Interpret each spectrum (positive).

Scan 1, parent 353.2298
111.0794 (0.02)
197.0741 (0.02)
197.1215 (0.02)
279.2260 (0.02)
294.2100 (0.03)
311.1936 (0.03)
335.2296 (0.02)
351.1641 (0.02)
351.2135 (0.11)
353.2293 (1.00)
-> Ion formula probably C20H33O5+. This scan alone may not settle the call. tR 4.2 min.

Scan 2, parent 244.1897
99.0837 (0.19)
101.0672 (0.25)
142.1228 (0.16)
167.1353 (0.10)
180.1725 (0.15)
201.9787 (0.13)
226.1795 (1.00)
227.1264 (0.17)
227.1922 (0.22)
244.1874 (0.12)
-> C13H26NO3+; most likely C13H25NO3 as [M+H]+. No structure assigned. tR 4.1 min.
Peak formulas, by exact mass: m/z 142.1228 C8H16NO+ (C5H10O2 lost); m/z 226.1795 C13H24NO2+ (H2O lost); m/z 244.1874 C13H26NO3+ precursor

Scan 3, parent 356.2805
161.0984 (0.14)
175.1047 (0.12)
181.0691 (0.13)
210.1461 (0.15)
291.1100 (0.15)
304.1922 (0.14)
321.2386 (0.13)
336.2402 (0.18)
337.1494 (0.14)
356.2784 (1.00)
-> Ion formula probably C20H38NO4+. This scan alone may not settle the call. Some main peaks are unassigned, so the spectrum may be mixed. tR 4.3 min.

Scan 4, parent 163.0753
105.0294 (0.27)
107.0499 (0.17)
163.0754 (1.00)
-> Ion formula probably C10H11O2+. This scan alone may not settle the call. tR 4.1 min.

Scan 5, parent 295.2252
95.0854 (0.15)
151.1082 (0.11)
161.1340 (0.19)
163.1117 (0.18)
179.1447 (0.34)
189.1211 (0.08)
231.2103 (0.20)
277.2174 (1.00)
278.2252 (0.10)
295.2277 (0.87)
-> C18H31O3+; most likely C18H30O3 as [M+H]+. No structure assigned. tR 4.2 min.
Peak formulas, by exact mass: m/z 95.0854 C7H11+; m/z 163.1117 C11H15O+ (C7H16O2 lost); m/z 231.2103 C17H27+ (CH2O2 + H2O lost); m/z 277.2174 C18H29O2+ (H2O lost); m/z 295.2277 C18H31O3+ precursor

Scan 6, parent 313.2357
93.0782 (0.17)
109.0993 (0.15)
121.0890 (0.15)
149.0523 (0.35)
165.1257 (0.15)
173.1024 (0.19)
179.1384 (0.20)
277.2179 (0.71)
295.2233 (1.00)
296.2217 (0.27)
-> C18H33O4+; most likely C18H32O4 as [M+H]+. No structure assigned. Some main peaks are unassigned, so the spectrum may be mixed. tR 4.2 min.

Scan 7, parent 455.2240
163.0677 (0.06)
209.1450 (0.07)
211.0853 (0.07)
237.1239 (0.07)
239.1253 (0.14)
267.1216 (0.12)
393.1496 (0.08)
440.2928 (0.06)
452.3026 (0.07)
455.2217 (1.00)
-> Ion formula probably C21H36NaO9+. This ion alone may not settle the call. tR 4.3 min.

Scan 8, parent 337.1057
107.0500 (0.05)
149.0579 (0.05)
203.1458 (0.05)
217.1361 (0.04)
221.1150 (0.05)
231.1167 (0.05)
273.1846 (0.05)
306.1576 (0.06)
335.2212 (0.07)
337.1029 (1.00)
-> Ion formula probably C18H18NaO5+. This ion alone may not settle the call. tR 4.2 min.

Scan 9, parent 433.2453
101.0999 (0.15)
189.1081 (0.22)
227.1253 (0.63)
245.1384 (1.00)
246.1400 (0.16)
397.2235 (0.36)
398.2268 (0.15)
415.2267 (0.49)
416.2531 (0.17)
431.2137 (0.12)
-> The ion is C21H37O9+. This scan alone may not settle the call. Some main peaks are unassigned, so the spectrum may be mixed. tR 4.3 min.

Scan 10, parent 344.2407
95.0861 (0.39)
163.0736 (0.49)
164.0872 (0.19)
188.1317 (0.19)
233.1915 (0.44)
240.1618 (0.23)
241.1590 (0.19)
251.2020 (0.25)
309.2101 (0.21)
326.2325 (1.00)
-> The ion is C18H34NO5+. This scan alone may not settle the call. tR 4.1 min.

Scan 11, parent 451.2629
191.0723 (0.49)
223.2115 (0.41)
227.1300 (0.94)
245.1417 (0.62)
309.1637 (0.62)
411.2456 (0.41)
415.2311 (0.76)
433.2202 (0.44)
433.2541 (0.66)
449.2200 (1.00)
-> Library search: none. No confident formula. Losses from the precursor: H2O to 433.2541. tR 4.3 min.

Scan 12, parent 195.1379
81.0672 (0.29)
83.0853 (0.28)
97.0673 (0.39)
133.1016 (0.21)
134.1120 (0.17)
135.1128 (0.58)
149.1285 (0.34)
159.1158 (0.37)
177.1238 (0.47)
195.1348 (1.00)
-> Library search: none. No confident formula. Losses from the precursor: 2 H2O to 159.1158. Fragments with one fitting formula: 133.1016 C10H13+, 83.0853 C6H11+. tR 4.2 min.

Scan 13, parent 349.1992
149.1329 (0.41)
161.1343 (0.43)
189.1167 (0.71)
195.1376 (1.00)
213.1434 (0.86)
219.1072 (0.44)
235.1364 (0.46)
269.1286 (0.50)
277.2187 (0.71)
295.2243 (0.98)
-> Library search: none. No confident formula. Fragments with one fitting formula: 149.1329 C11H17+. tR 4.1 min.

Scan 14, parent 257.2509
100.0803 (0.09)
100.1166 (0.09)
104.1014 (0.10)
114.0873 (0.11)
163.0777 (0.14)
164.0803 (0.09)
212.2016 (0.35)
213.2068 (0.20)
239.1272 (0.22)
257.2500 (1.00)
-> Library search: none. No confident formula. tR 4.1 min.

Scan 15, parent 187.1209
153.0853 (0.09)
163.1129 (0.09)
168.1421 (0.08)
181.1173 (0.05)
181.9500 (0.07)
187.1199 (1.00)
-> The ion is C10H16N2Na+. This ion alone may not settle the call. tR 4.3 min.

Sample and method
Source: Homo sapiens
Mass spectrometer: maXis
Preparation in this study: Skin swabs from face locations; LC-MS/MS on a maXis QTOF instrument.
Time: day 1, 4 hours after first use
Treatment: Colgate facial cleanser
Material: facial skin swab
Data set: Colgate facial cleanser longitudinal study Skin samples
